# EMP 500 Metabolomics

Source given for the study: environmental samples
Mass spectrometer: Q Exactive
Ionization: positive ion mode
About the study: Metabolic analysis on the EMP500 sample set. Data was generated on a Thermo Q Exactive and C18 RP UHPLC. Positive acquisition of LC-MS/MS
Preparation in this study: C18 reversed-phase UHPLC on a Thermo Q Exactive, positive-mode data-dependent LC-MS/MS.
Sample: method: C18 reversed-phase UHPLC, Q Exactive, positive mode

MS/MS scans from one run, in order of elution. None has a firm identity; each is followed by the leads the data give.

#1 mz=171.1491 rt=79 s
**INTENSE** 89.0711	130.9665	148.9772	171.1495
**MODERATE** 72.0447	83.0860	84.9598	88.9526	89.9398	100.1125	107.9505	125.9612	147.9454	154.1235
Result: Ion formula probably C9H19N2O+. Much of the strong signal is not assigned to this ion.

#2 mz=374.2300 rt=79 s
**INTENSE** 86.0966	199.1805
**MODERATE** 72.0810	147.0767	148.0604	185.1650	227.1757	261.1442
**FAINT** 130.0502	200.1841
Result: [M+H]+ of C17H31N3O6; a weak lead is Ile-Ile-Glu, CCC(C)C(N)C(=O)NC(C(=O)NC(CCC(=O)O)C(=O)O)C(C)CC or something close to it. (p = 0.51).
Assigned peaks: 72.0810 C4H10N+; 86.0966 C5H12N+; 147.0767 C5H11N2O3+; 148.0604 C5H10NO4+; 185.1650 C10H21N2O+ (C7H11NO5 lost); 199.1805 C11H23N2O+ (C6H9NO5 lost); 227.1757 C12H23N2O2+ (C5H9NO4 lost); 261.1442 C11H21N2O5+ (C6H11NO lost)
Candidates for C17H31N3O6 [M+H]+, with the chance of each: Ile-Ile-Glu, CCC(C)C(N)C(=O)NC(C(=O)NC(CCC(=O)O)C(=O)O)C(C)CC (16%); Leu-Leu-Glu, CC(C)CC(N)C(=O)NC(CC(C)C)C(=O)NC(CCC(=O)O)C(=O)O (10%); Ile-Leu-Glu, CCC(C)C(N)C(=O)NC(CC(C)C)C(=O)NC(CCC(=O)O)C(=O)O (7%); Leu-Ile-Glu, CCC(C)C(NC(=O)C(N)CC(C)C)C(=O)NC(CCC(=O)O)C(=O)O (5%); other (62%)

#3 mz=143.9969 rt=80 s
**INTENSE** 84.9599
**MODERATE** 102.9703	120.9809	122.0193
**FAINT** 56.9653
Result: Reads as inorganic or metal-containing ion. (p = 0.80)

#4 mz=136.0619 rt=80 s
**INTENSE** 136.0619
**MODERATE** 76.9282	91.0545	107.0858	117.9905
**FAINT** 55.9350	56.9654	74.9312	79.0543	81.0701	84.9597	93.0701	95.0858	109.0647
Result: Ion formula probably C5H6N5+. A better scan would help confirm this.

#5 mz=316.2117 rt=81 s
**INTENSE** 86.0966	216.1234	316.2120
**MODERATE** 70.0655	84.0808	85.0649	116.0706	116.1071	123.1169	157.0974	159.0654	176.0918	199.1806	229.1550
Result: Tentatively COC(=O)CCC(=O)OCCN1C(C)(C)CC(O)CC1(C)C (C16H29NO5, [M+H]+). (p = 0.55).
Assigned peaks: 70.0655 C4H8N+; 84.0808 C5H10N+; 85.0649 C5H9O+; 86.0966 C5H12N+; 116.0706 C5H10NO2+; 116.1071 C6H14NO+; 123.1169 C9H15+ (C7H15NO5 lost); 159.0654 C7H11O4+ (C9H19NO lost); 176.0918 C7H14NO4+ (C9H16O lost); 216.1234 C10H18NO4+ (C6H12O lost); 316.2120 C16H30NO5+ (precursor)
Candidates for C16H29NO5 [M+H]+, with the chance of each: COC(=O)CCC(=O)OCCN1C(C)(C)CC(O)CC1(C)C (55%); C=C(CC(=O)OC)OOCCN1C(C)(C)CC(O)CC1(C)C (4%); other (41%)

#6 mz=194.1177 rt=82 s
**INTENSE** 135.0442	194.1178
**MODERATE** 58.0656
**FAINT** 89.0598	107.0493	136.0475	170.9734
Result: Ion C11H16NO2+, likely [M]+ of C11H16NO2; structure open. (p = 0.88).
Assigned peaks: 58.0656 C3H8N+ (C8H8O2 lost); 107.0493 C7H7O+ (C4H9NO lost); 135.0442 C8H7O2+ (C3H9N lost); 194.1178 C11H16NO2+ (precursor)
Candidates for C11H16NO2 [M]+, with the chance of each: (4-carboxyphenyl)methyl-trimethylazanium, C[N+](C)(C)Cc1ccc(C(=O)O)cc1 (57%); (3-carboxyphenyl)methyl-trimethylazanium, C[N+](C)(C)Cc1cccc(C(=O)O)c1 (6%); other (37%)

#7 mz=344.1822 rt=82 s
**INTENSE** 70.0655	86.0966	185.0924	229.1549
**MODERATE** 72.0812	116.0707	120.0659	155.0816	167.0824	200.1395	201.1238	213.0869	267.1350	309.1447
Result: [M+H]+ of C15H25N3O6; a weak lead is Asp-Pro-Ile, CCC(C)C(NC(=O)C1CCCN1C(=O)C(N)CC(=O)O)C(=O)O or something close to it. (p = 0.52).
Assigned peaks: 70.0655 C4H8N+; 72.0812 C4H10N+; 86.0966 C5H12N+; 116.0707 C5H10NO2+; 120.0659 C4H10NO3+; 155.0816 C7H11N2O2+ (C8H15NO4 lost); 167.0824 C8H11N2O2+ (C7H15NO4 lost); 185.0924 C8H13N2O3+ (C7H13NO3 lost); 200.1395 C9H18N3O2+ (C6H8O4 lost); 201.1238 C9H17N2O3+ (C6H9NO3 lost); 213.0869 C9H13N2O4+ (C6H13NO2 lost); 229.1549 C11H21N2O3+ (C4H5NO3 lost); 267.1350 C13H19N2O4+ (C2H7NO2 lost); 309.1447 C15H21N2O5+ (H2O + NH3 lost)
Candidates for C15H25N3O6 [M+H]+, with the chance of each: Asp-Pro-Ile, CCC(C)C(NC(=O)C1CCCN1C(=O)C(N)CC(=O)O)C(=O)O (24%); Asp-Pro-Leu, CC(C)CC(NC(=O)C1CCCN1C(=O)C(N)CC(=O)O)C(=O)O (16%); other (60%)

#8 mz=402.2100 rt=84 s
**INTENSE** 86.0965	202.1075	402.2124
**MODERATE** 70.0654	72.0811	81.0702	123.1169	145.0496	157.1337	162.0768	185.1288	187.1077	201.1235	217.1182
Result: Ion C19H32NO8+, likely [M+H]+ of C19H31NO8; structure open. (p = 0.89).
Assigned peaks: 70.0654 C4H8N+; 72.0811 C4H10N+; 81.0702 C6H9+; 86.0965 C5H12N+; 123.1169 C9H15+; 145.0496 C6H9O4+; 162.0768 C6H12NO4+; 202.1075 C9H16NO4+; 402.2124 C19H32NO8+ (precursor)
Candidates for C19H31NO8 [M+H]+, with the chance of each: CC1(C)CC(OC(=O)CCC(=O)O)CC(C)(C)N1CCOC(=O)CCC(=O)O (in silico) (22%); other (78%)

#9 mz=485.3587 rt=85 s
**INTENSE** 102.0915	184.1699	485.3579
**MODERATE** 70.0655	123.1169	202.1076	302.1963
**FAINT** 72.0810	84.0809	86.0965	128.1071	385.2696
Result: Tentatively CC1(C)CC(OC(=O)CCC(=O)OC2CC(C)(C)N(CCO)C(C)(C)C2)CC(C)(C)N1CCO (C26H48N2O6, [M+H]+). (p = 0.63).
Assigned peaks: 70.0655 C4H8N+; 84.0809 C5H10N+; 86.0965 C5H12N+; 102.0915 C5H12NO+; 123.1169 C9H15+; 128.1071 C7H14NO+; 184.1699 C11H22NO+; 202.1076 C9H16NO4+; 302.1963 C15H28NO5+ (C11H21NO lost); 385.2696 C20H37N2O5+ (C6H12O lost); 485.3579 C26H49N2O6+ (precursor)
Candidates for C26H48N2O6 [M+H]+, with the chance of each: CC1(C)CC(OC(=O)CCC(=O)OC2CC(C)(C)N(CCO)C(C)(C)C2)CC(C)(C)N1CCO (63%); CCON1C(C)(C)CC(OC(=O)CCC(=O)OC2CC(C)(C)N(OCC)C(C)(C)C2)CC1(C)C (5%); other (32%)

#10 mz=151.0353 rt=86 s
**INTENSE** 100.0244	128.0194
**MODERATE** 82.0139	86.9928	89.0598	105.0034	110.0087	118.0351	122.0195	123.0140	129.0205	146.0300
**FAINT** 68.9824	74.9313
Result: Reads as magnesium adduct ion (MgC5H7N2O2+). (p = 0.79)

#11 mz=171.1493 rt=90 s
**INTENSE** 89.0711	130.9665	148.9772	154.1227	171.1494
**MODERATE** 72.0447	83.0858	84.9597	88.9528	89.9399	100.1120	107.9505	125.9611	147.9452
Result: Ion formula probably C9H19N2O+. Much of the strong signal is not assigned to this ion.

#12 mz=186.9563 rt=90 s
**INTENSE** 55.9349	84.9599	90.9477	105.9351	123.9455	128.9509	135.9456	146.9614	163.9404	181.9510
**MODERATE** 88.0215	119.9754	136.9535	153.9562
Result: Reads as inorganic or metal-containing ion. (p = 0.80)

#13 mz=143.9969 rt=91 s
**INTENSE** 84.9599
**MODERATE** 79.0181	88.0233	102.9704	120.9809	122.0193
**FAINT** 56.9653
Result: Reads as inorganic or metal-containing ion. A better scan would help confirm this. (p = 0.78)

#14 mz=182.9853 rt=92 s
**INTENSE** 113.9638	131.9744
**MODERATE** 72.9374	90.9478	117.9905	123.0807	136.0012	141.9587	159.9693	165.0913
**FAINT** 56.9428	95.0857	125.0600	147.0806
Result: Reads as inorganic or metal-containing ion. (p = 0.80)

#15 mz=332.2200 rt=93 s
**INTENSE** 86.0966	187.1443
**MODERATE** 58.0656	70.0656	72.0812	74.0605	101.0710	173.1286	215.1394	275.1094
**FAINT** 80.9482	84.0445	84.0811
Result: Ion C15H30N3O5+, likely [M+H]+ of C15H29N3O5; structure open. (p = 0.91).
Assigned peaks: 58.0656 C3H8N+; 70.0656 C4H8N+; 72.0812 C4H10N+; 74.0605 C3H8NO+; 86.0966 C5H12N+; 101.0710 C4H9N2O+; 173.1286 C8H17N2O2+ (C7H13NO3 lost); 187.1443 C9H19N2O2+ (C6H11NO3 lost); 215.1394 C10H19N2O3+ (C5H11NO2 lost)
Candidates for C15H29N3O5 [M+H]+, with the chance of each: Thr-Val-Leu, CC(C)CC(NC(=O)C(NC(=O)C(N)C(C)O)C(C)C)C(=O)O (20%); Thr-Val-Ile, CCC(C)C(NC(=O)C(NC(=O)C(N)C(C)O)C(C)C)C(=O)O (14%); other (66%)

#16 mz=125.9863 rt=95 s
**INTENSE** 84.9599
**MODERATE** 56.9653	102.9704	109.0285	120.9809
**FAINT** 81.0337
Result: Reads as calcium adduct ion (CaC3H4NO2+). (p = 0.65)

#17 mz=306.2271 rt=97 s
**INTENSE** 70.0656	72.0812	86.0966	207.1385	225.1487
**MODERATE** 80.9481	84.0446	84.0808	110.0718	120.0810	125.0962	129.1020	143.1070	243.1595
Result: Ion formula probably C15H32NO5+. A better scan would help confirm this. (p = 0.76).
Assigned peaks: 70.0656 C4H8N+; 72.0812 C4H10N+; 84.0446 C4H6NO+; 84.0808 C5H10N+; 86.0966 C5H12N+; 120.0810 C8H10N+ (C7H22O5 lost); 125.0962 C8H13O+ (C7H19NO4 lost); 143.1070 C8H15O2+ (C7H17NO3 lost); 207.1385 C13H19O2+ (C2H13NO3 lost); 225.1487 C13H21O3+ (C2H11NO2 lost); 243.1595 C13H23O4+ (C2H9NO lost)

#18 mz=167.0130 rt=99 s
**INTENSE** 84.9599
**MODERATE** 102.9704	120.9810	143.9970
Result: Reads as inorganic or metal-containing ion. (p = 0.80)

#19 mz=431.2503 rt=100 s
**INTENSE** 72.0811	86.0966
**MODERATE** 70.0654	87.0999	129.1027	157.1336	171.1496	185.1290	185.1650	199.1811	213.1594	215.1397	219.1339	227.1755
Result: [M+H]+ of C19H34N4O7; a weak lead is CCC(C)C(N)C(=O)NC(C)C(=O)NC(C(=O)NC(CCC(=O)O)C(=O)O)C(C)C or something close to it. (p = 0.51).
Assigned peaks: 70.0654 C4H8N+; 72.0811 C4H10N+; 86.0966 C5H12N+; 129.1027 C6H13N2O+; 157.1336 C8H17N2O+; 171.1496 C9H19N2O+; 185.1290 C9H17N2O2+; 185.1650 C10H21N2O+; 199.1811 C11H23N2O+; 213.1594 C11H21N2O2+; 215.1397 C10H19N2O3+; 219.1339 C9H19N2O4+; 227.1755 C12H23N2O2+

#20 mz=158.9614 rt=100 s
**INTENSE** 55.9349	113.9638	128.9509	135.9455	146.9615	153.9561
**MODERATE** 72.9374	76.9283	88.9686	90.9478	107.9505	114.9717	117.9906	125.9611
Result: Reads as inorganic or metal-containing ion. (p = 0.80)

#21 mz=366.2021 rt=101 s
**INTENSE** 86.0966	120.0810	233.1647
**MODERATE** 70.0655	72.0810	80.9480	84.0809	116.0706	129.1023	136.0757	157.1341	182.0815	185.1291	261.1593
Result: [M+H]+ of C18H27N3O5; a weak lead is Phe-Leu-Ser, CC(C)CC(NC(=O)C(N)Cc1ccccc1)C(=O)NC(CO)C(=O)O or something close to it. (p = 0.52).
Assigned peaks: 70.0655 C4H8N+; 72.0810 C4H10N+; 84.0809 C5H10N+; 86.0966 C5H12N+; 116.0706 C5H10NO2+; 120.0810 C8H10N+; 129.1023 C6H13N2O+; 136.0757 C8H10NO+; 157.1341 C8H17N2O+; 182.0815 C9H12NO3+ (C9H16N2O2 lost); 185.1291 C9H17N2O2+ (C9H11NO3 lost); 233.1647 C14H21N2O+ (C4H7NO4 lost); 261.1593 C15H21N2O2+ (C3H7NO3 lost)
Candidates for C18H27N3O5 [M+H]+, with the chance of each: Phe-Ile-Ser, CCC(C)C(NC(=O)C(N)Cc1ccccc1)C(=O)NC(CO)C(=O)O (17%); Phe-Leu-Ser, CC(C)CC(NC(=O)C(N)Cc1ccccc1)C(=O)NC(CO)C(=O)O (17%); Leu-Phe-Ser, CC(C)CC(N)C(=O)NC(Cc1ccccc1)C(=O)NC(CO)C(=O)O (3%); other (63%)

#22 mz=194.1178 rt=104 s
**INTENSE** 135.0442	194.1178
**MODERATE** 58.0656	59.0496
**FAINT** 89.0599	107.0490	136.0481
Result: Ion C11H16NO2+, likely [M]+ of C11H16NO2; structure open. (p = 0.87).
Assigned peaks: 58.0656 C3H8N+ (C8H8O2 lost); 59.0496 C3H7O+ (C8H9NO lost); 107.0490 C7H7O+ (C4H9NO lost); 135.0442 C8H7O2+ (C3H9N lost); 194.1178 C11H16NO2+ (precursor)
Candidates for C11H16NO2 [M]+, with the chance of each: (4-carboxyphenyl)methyl-trimethylazanium, C[N+](C)(C)Cc1ccc(C(=O)O)cc1 (57%); (3-carboxyphenyl)methyl-trimethylazanium, C[N+](C)(C)Cc1cccc(C(=O)O)c1 (6%); other (37%)

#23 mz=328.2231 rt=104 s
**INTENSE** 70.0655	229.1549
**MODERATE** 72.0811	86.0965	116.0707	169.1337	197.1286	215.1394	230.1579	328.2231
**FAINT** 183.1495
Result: [M+H]+ of C16H29N3O4; a weak lead is Diprotin B, CC(C)CC(NC(=O)C1CCCN1C(=O)C(N)C(C)C)C(=O)O or something close to it. (p = 0.52).
Assigned peaks: 70.0655 C4H8N+; 72.0811 C4H10N+; 86.0965 C5H12N+; 116.0707 C5H10NO2+; 169.1337 C9H17N2O+ (C7H13NO3 lost); 197.1286 C10H17N2O2+ (C6H13NO2 lost); 215.1394 C10H19N2O3+ (C6H11NO lost); 229.1549 C11H21N2O3+ (C5H9NO lost); 328.2231 C16H30N3O4+ (precursor)
Candidates for C16H29N3O4 [M+H]+, with the chance of each: Diprotin B, CC(C)CC(NC(=O)C1CCCN1C(=O)C(N)C(C)C)C(=O)O (30%); CCC(C)C(NC(=O)C1CCCN1C(=O)C(N)C(C)C)C(=O)O (11%); other (59%)

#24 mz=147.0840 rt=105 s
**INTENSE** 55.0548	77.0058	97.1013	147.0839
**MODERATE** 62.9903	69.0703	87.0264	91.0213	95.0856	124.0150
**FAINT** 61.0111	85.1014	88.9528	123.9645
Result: Ion C7H15OS+, likely [M+H]+ of C7H14OS; structure open. (p = 0.85).
Assigned peaks: 55.0548 C4H7+ (C3H8OS lost); 61.0111 C2H5S+ (C5H10O lost); 62.9903 CH3OS+ (C6H12 lost); 69.0703 C5H9+ (C2H6OS lost); 77.0058 C2H5OS+ (C5H10 lost); 85.1014 C6H13+ (CH2OS lost); 87.0264 C4H7S+ (C3H8O lost); 91.0213 C3H7OS+ (C4H8 lost); 95.0856 C7H11+ (H4OS lost); 97.1013 C7H13+ (H2OS lost); 147.0839 C7H15OS+ (precursor)

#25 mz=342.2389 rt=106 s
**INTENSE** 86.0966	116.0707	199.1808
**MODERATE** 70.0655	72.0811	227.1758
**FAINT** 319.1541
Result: [M+H]+ of C17H31N3O4; a weak lead is Ile-Ile-Pro, CCC(C)C(N)C(=O)NC(C(=O)N1CCCC1C(=O)O)C(C)CC or something close to it. (p = 0.53).
Assigned peaks: 70.0655 C4H8N+; 72.0811 C4H10N+; 86.0966 C5H12N+; 116.0707 C5H10NO2+; 199.1808 C11H23N2O+ (C6H9NO3 lost); 227.1758 C12H23N2O2+ (C5H9NO2 lost)
Candidates for C17H31N3O4 [M+H]+, with the chance of each: Ile-Ile-Pro, CCC(C)C(N)C(=O)NC(C(=O)N1CCCC1C(=O)O)C(C)CC (25%); Ile-Leu-Pro, CCC(C)C(N)C(=O)NC(CC(C)C)C(=O)N1CCCC1C(=O)O (8%); Leu-Ile-Pro, CCC(C)C(NC(=O)C(N)CC(C)C)C(=O)N1CCCC1C(=O)O (5%); Leu-Leu-Pro, CC(C)CC(N)C(=O)NC(CC(C)C)C(=O)N1CCCC1C(=O)O (5%); other (57%)

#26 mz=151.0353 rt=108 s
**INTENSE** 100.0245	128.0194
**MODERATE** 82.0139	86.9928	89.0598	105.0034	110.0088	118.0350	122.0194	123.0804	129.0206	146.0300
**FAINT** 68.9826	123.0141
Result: Reads as magnesium adduct ion (MgC5H7N2O2+). (p = 0.79)

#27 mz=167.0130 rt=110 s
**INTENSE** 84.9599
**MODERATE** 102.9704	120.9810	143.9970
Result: Reads as inorganic or metal-containing ion. (p = 0.80)

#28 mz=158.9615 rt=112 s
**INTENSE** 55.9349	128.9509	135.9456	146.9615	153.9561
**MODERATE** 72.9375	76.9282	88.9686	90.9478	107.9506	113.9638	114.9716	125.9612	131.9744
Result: Reads as inorganic or metal-containing ion. (p = 0.80)

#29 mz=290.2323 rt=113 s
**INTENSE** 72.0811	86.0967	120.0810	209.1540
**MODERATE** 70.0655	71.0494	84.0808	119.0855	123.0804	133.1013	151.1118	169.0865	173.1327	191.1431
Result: Ion formula probably C15H32NO4+. (p = 0.58).
Assigned peaks: 71.0494 C4H7O+; 119.0855 C9H11+ (C6H21NO4 lost); 123.0804 C8H11O+ (C7H21NO3 lost); 133.1013 C10H13+ (C5H19NO4 lost); 151.1118 C10H15O+ (C5H17NO3 lost); 173.1327 C13H17+ (C2H15NO4 lost); 191.1431 C13H19O+ (C2H13NO3 lost); 209.1540 C13H21O2+ (C2H11NO2 lost)
